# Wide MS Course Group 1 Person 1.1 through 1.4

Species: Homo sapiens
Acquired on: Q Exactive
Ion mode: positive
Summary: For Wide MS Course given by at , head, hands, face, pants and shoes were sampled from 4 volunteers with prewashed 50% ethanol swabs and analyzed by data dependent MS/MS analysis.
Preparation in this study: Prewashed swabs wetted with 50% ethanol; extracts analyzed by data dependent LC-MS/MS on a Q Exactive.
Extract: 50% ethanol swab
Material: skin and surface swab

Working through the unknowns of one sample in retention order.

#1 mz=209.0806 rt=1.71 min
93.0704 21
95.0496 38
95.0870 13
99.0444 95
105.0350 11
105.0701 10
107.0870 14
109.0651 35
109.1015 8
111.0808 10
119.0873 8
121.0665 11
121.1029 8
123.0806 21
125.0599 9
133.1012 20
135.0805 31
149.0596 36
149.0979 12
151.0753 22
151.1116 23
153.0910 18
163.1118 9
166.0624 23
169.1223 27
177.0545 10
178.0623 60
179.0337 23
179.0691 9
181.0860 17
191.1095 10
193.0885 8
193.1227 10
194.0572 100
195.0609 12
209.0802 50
Likely formula C11H12O4 ([M+H]+, ion C11H13O4+).
Annotated peaks: m/z 93.0704 C7H9+ (C4H4O4 lost); m/z 95.0496 C6H7O+ (C5H6O3 lost); m/z 99.0444 C5H7O2+ (C6H6O2 lost); m/z 105.0701 C8H9+ (C3H4O4 lost); m/z 109.0651 C7H9O+ (C4H4O3 lost); m/z 109.1015 C8H13+ (C3O4 lost); m/z 111.0808 C7H11O+ (C4H2O3 lost); m/z 125.0599 C7H9O2+ (C4H4O2 lost); m/z 149.0596 C9H9O2+ (C2H4O2 lost); m/z 151.0753 C9H11O2+ (C2H2O2 lost); m/z 153.0910 C9H13O2+ (C2O2 lost); m/z 166.0624 C9H10O3+•; m/z 177.0545 C10H9O3+ (CH4O lost); m/z 178.0623 C10H10O3+•; m/z 179.0337 C9H7O4+ (C2H6 lost); m/z 181.0860 C10H13O3+ (CO lost); m/z 194.0572 C10H10O4+•; m/z 209.0802 C11H13O4+ (precursor)
Possible structures for C11H12O4 [M+H]+ (probability): 0.21 4,6,7-trimethoxy-1-benzofuran, COc1cc(OC)c2ccoc2c1OC; 0.04 4,5,7-trimethoxy-2-benzofuran, COc1cc(OC)c2cocc2c1OC; 0.04 4,5,6-trimethoxy-1-benzofuran, COc1cc2occc2c(OC)c1OC; 0.71 none of these

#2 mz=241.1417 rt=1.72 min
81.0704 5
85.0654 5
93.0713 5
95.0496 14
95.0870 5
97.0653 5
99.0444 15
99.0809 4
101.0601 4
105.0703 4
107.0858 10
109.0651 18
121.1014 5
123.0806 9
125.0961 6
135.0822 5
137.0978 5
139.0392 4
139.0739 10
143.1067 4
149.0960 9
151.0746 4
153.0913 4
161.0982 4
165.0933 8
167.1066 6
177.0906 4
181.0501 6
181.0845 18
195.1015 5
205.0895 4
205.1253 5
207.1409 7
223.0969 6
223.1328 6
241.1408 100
Best ion formula, uncertain: C11H22NaO4+. A better scan would help confirm this.
Annotated peaks: m/z 81.0704 C6H9+ (C5H13NaO4 lost); m/z 85.0654 C5H9O+ (C6H13NaO3 lost); m/z 95.0496 C6H7O+ (C5H15NaO3 lost); m/z 97.0653 C6H9O+ (C5H13NaO3 lost); m/z 99.0444 C5H7O2+ (C6H15NaO2 lost); m/z 99.0809 C6H11O+ (C5H11NaO3 lost); m/z 101.0601 C5H9O2+ (C6H13NaO2 lost); m/z 105.0703 C8H9+ (C3H13NaO4 lost); m/z 107.0858 C8H11+ (C3H11NaO4 lost); m/z 109.0651 C7H9O+ (C4H13NaO3 lost); m/z 139.0739 C6H12NaO2+ (C5H10O2 lost); m/z 143.1067 C8H15O2+ (C3H7NaO2 lost); m/z 149.0960 C10H13O+ (CH9NaO3 lost); m/z 153.0913 C9H13O2+ (C2H9NaO2 lost); m/z 167.1066 C10H15O2+ (CH7NaO2 lost); m/z 181.0845 C8H14NaO3+ (C3H8O lost); m/z 241.1408 C11H22NaO4+ (precursor)

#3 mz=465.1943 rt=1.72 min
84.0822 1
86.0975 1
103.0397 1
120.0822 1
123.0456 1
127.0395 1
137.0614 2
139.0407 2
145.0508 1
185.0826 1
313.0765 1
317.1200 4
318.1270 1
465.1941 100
Low-mass fragments fit 127.0395 C6H7O3+, 103.0397 C4H7O3+.

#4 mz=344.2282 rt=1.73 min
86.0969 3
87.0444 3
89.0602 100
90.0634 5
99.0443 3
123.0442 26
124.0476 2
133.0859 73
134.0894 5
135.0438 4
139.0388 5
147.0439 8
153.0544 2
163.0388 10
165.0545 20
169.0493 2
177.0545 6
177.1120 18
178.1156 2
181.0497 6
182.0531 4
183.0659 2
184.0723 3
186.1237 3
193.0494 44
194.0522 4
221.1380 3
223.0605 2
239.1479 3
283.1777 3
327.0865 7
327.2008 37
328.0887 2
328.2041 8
Likely heptaethylene glycol, OCCOCCOCCOCCOCCOCCOCCO (C14H30O8, [M+NH4]+).
Annotated peaks: m/z 89.0602 C4H9O2+ (*CCOCCO); m/z 123.0442 C7H7O2+; m/z 133.0859 C6H13O3+ (*CCOCCOCCO); m/z 135.0438 C8H7O2+; m/z 139.0388 C7H7O3+; m/z 147.0439 C9H7O2+ (C5H27NO6 lost); m/z 165.0545 C9H9O3+ (C5H25NO5 lost); m/z 177.1120 C8H17O4+ (*CCOCCOCCOCCO); m/z 327.2008 C14H31O8+ (NH3 lost)
Possible structures for C14H30O8 [M+NH4]+ (probability): 0.80 heptaethylene glycol, OCCOCCOCCOCCOCCOCCOCCO; 0.20 none of these

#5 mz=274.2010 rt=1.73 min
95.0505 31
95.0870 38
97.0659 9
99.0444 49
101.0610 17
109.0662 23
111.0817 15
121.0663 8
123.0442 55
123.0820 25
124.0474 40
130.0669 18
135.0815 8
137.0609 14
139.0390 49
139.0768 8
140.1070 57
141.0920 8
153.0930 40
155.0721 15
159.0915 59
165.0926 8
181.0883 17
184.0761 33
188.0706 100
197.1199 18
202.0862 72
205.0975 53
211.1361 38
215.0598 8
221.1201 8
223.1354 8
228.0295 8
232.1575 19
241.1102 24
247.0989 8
Low-mass fragments fit 159.0915 C10H11N2+, 140.1070 C8H14NO+, 99.0444 C5H7O2+.

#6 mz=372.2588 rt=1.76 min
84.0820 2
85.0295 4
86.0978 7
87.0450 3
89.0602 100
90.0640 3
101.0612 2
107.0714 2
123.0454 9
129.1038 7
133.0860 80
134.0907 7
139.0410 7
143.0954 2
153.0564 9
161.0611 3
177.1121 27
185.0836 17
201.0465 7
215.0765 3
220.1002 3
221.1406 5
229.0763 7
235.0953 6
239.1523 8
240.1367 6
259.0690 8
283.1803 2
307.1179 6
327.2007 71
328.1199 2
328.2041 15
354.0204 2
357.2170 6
Likely formula C16H34O8 ([M+NH4]+, ion C16H38NO8+). Likely class: Organooxygen compounds.
Annotated peaks: m/z 89.0602 C4H9O2+; m/z 133.0860 C6H13O3+; m/z 177.1121 C8H17O4+ (C8H21NO4 lost); m/z 327.2007 C14H31O8+ (C2H7N lost)
Possible structures for C16H34O8 [M+NH4]+ (probability): 0.30 CCOCCOCCOCCOCCOCCOCCOCCO; 0.05 CCC(O)COCCOCCOCCOCCOCCOCCO; 0.65 none of these

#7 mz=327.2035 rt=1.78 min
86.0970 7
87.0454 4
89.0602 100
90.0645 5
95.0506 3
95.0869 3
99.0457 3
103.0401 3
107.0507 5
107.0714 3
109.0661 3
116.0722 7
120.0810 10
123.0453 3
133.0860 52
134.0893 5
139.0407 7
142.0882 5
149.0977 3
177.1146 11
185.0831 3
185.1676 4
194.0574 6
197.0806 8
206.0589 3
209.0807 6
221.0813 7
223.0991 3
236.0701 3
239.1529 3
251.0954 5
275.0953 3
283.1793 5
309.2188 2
Low-mass fragments fit 133.0860 C6H13O3+, 120.0810 C8H10N+, 89.0602 C4H9O2+, 86.0970 C5H12N+.

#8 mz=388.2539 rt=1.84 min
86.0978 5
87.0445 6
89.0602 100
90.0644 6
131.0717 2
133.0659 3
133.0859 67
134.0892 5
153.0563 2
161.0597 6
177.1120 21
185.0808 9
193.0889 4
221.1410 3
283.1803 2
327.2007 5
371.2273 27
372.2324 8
Likely Octaethylene glycol, OCCOCCOCCOCCOCCOCCOCCOCCO (C16H34O9, [M+NH4]+). Likely class: Organooxygen compounds.
Annotated peaks: m/z 87.0445 C4H7O2+; m/z 89.0602 C4H9O2+ (*CCOCCO); m/z 133.0859 C6H13O3+ (*CCOCCOCCO); m/z 161.0597 C10H9O2+; m/z 177.1120 C8H17O4+ (*CCOCCOCCOCCO); m/z 185.0808 C9H13O4+; m/z 327.2007 C14H31O8+ (*OCCOCCOCCOCCOCCOCCOCCO); m/z 371.2273 C16H35O9+ (NH3 lost)
Possible structures for C16H34O9 [M+NH4]+ (probability): 0.89 Octaethylene glycol, OCCOCCOCCOCCOCCOCCOCCOCCO; 0.11 none of these

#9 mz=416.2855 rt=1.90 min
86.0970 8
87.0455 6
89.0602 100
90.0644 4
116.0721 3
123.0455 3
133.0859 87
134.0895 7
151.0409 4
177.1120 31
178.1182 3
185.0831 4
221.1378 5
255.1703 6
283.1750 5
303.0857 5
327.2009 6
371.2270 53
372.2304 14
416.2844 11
Likely formula C18H38O9 ([M+NH4]+, ion C18H42NO9+).
Annotated peaks: m/z 89.0602 C4H9O2+; m/z 133.0859 C6H13O3+; m/z 177.1120 C8H17O4+; m/z 221.1378 C10H21O5+ (C8H21NO4 lost); m/z 283.1750 C12H27O7+ (C6H15NO2 lost); m/z 327.2009 C14H31O8+ (C4H11NO lost); m/z 371.2270 C16H35O9+ (C2H7N lost); m/z 416.2844 C18H42NO9+ (precursor)
Possible structures for C18H38O9 [M+NH4]+ (probability): 0.41 3,6,9,12,15,18,21,24-octaoxahexacosan-1-ol, CCOCCOCCOCCOCCOCCOCCOCCOCCO; 0.59 none of these

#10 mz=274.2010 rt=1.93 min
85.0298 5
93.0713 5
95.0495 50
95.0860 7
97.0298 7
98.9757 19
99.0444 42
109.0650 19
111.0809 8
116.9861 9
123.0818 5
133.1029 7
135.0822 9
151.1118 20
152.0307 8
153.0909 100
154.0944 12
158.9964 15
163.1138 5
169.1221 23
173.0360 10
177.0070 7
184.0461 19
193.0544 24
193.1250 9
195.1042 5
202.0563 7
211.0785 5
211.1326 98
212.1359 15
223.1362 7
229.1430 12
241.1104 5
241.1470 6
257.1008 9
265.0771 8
Likely formula C14H24O4 ([M+NH4]+, ion C14H28NO4+).
Annotated peaks: m/z 95.0495 C6H7O+ (C8H21NO3 lost); m/z 95.0860 C7H11+ (C7H17NO4 lost); m/z 99.0444 C5H7O2+ (C9H21NO2 lost); m/z 109.0650 C7H9O+ (C7H19NO3 lost); m/z 111.0809 C7H11O+ (C7H17NO3 lost); m/z 169.1221 C10H17O2+ (C4H11NO2 lost); m/z 211.1326 C12H19O3+ (C2H9NO lost); m/z 229.1430 C12H21O4+ (C2H7N lost)

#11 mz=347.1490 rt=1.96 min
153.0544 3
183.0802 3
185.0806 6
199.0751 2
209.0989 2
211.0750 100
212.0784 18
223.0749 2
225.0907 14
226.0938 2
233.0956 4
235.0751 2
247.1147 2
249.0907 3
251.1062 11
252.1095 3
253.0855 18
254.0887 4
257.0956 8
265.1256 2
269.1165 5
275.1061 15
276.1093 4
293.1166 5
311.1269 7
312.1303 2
Tentatively Oc1ccc2cc1-c1cc(ccc1O)CC(O)C(O)CC(O)C(O)C2 or a related isomer (C19H22O6, [M+H]+).
Annotated peaks: m/z 185.0806 C9H13O4+ (C10H10O2 lost); m/z 211.0750 C14H11O2+ (C5H12O4 lost); m/z 225.0907 C15H13O2+ (C4H10O4 lost); m/z 251.1062 C17H15O2+ (C2H8O4 lost); m/z 253.0855 C16H13O3+ (C3H10O3 lost); m/z 257.0956 C19H13O+ (H10O5 lost); m/z 269.1165 C17H17O3+ (C2H6O3 lost); m/z 275.1061 C19H15O2+ (H8O4 lost); m/z 293.1166 C19H17O3+ (3 H2O lost); m/z 311.1269 C19H19O4+ (2 H2O lost)
Possible structures for C19H22O6 [M+H]+ (probability): 0.35 Oc1ccc2cc1-c1cc(ccc1O)CC(O)C(O)CC(O)C(O)C2; 0.11 Oc1ccc2cc1-c1cc(ccc1O)CC(O)C(O)C(O)CC(O)C2; 0.54 none of these

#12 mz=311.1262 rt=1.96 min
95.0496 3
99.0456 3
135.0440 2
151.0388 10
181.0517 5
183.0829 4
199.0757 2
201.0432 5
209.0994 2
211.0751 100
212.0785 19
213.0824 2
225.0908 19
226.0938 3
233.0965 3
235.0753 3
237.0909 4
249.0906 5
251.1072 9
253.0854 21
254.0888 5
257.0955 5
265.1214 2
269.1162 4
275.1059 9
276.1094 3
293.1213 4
Best ion formula, uncertain: C19H19O4+. This spectrum alone may not be enough to confirm it.
Annotated peaks: m/z 151.0388 C8H7O3+ (C11H12O lost); m/z 211.0751 C14H11O2+ (C5H8O2 lost); m/z 225.0908 C15H13O2+ (C4H6O2 lost); m/z 249.0906 C17H13O2+ (C2H6O2 lost); m/z 251.1072 C17H15O2+ (C2H4O2 lost); m/z 253.0854 C16H13O3+ (C3H6O lost); m/z 257.0955 C19H13O+ (3 H2O lost); m/z 269.1162 C17H17O3+ (C2H2O lost); m/z 275.1059 C19H15O2+ (2 H2O lost)

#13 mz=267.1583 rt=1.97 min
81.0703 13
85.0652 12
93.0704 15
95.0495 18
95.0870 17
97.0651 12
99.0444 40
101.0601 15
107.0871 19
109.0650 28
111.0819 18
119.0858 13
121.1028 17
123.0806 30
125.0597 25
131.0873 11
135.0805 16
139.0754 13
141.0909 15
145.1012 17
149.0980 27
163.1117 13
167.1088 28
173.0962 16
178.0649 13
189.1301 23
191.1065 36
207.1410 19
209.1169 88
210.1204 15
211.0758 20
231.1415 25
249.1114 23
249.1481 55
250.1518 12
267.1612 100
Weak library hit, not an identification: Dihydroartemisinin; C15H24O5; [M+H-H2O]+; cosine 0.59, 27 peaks. Ranked ion formulas (unconfirmed): C15H23O4+ 0.84. Under C15H23O4+: main product ions: 249.1481 C15H21O3+, 209.1169 C12H17O3+, 191.1065 C12H15O2+, 173.0962 C12H13O+, 163.1117 C11H15O+, 145.1012 C11H13+, 141.0909 C8H13O2+, 139.0754 C8H11O2+, 125.0597 C7H9O2+, 119.0858 C9H11+, 109.0650 C7H9O+, 101.0601 C5H9O2+, 99.0444 C5H7O2+, 97.0651 C6H9O+, 95.0495 C6H7O+, 93.0704 C7H9+, 85.0652 C5H9O+, 81.0703 C6H9+. Precursor loses H2O to 249.1481.

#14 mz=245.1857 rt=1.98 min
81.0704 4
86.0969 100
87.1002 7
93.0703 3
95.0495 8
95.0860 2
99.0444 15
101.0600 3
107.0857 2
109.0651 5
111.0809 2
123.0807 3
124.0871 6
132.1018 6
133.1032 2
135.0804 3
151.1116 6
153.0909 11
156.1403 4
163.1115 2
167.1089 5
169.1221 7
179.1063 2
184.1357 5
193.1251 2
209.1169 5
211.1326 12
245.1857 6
Tentatively Leucylleucine, CC(C)CC(N)C(=O)NC(CC(C)C)C(=O)O or a related isomer (C12H24N2O3, [M+H]+).
Annotated peaks: m/z 81.0704 C6H9+ (C6H16N2O3 lost); m/z 86.0969 C5H12N+ (C7H13NO3 lost); m/z 95.0495 C6H7O+ (C6H18N2O2 lost); m/z 99.0444 C5H7O2+ (C7H18N2O lost); m/z 109.0651 C7H9O+ (C5H16N2O2 lost); m/z 132.1018 C6H14NO2+ (C6H11NO lost); m/z 151.1116 C10H15O+ (C2H10N2O2 lost); m/z 153.0909 C9H13O2+ (C3H12N2O lost); m/z 169.1221 C10H17O2+ (C2H8N2O lost); m/z 245.1857 C12H25N2O3+ (precursor)
Possible structures for C12H24N2O3 [M+H]+ (probability): 0.06 H-Leu-Ile-OH, CCC(C)C(NC(=O)C(N)CC(C)C)C(=O)O; 0.05 Leucylleucine, CC(C)CC(N)C(=O)NC(CC(C)C)C(=O)O; 0.89 none of these

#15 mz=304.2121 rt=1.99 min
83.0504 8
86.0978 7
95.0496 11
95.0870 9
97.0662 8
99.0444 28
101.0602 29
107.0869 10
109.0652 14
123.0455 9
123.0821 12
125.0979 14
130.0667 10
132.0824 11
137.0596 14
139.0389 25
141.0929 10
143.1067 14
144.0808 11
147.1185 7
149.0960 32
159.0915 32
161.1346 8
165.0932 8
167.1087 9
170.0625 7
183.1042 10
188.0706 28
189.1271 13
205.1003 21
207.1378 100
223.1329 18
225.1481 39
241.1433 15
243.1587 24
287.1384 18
Likely formula C15H26O5 ([M+NH4]+, ion C15H30NO5+). A better scan would help confirm this.
Annotated peaks: m/z 95.0496 C6H7O+; m/z 99.0444 C5H7O2+; m/z 101.0602 C5H9O2+; m/z 109.0652 C7H9O+ (C8H21NO4 lost); m/z 137.0596 C8H9O2+ (C7H21NO3 lost); m/z 139.0389 C7H7O3+ (C8H23NO2 lost); m/z 143.1067 C8H15O2+ (C7H15NO3 lost); m/z 149.0960 C10H13O+ (C5H17NO4 lost); m/z 189.1271 C13H17O+ (C2H13NO4 lost); m/z 207.1378 C13H19O2+ (C2H11NO3 lost); m/z 223.1329 C13H19O3+ (C2H11NO2 lost); m/z 225.1481 C13H21O3+ (C2H9NO2 lost); m/z 241.1433 C13H21O4+ (C2H9NO lost); m/z 243.1587 C13H23O4+ (C2H7NO lost)

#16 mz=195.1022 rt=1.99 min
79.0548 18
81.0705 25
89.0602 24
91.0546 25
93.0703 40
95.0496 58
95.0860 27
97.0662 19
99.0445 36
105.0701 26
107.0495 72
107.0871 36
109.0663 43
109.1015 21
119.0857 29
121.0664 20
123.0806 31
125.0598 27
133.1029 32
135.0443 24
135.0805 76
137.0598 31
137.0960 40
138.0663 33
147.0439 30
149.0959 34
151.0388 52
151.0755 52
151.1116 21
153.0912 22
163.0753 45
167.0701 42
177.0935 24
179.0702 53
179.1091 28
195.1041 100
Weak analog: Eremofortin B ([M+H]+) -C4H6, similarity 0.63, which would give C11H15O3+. Ranked ion formulas (unconfirmed): C11H15O3+ 0.80. Under C11H15O3+: fragments: 179.0702 C10H11O3+, 167.0701 C9H11O3+, 163.0753 C10H11O2+, 153.0912 C9H13O2+, 151.1116 C10H15O+, 151.0755 C9H11O2+, 151.0388 C8H7O3+, 149.0959 C10H13O+, 147.0439 C9H7O2+, 137.0960 C9H13O+, 137.0598 C8H9O2+, 135.0443 C8H7O2+, 125.0598 C7H9O2+, 119.0857 C9H11+, 109.1015 C8H13+, 107.0495 C7H7O+, 105.0701 C8H9+, 99.0445 C5H7O2+, 95.0860 C7H11+, 95.0496 C6H7O+, 93.0703 C7H9+, 91.0546 C7H7+, 81.0705 C6H9+, 79.0548 C6H7+. Precursor loses C2H4 to 167.0701, CH4O to 163.0753, C2H2O to 153.0912, CH2O2 to 149.0959.
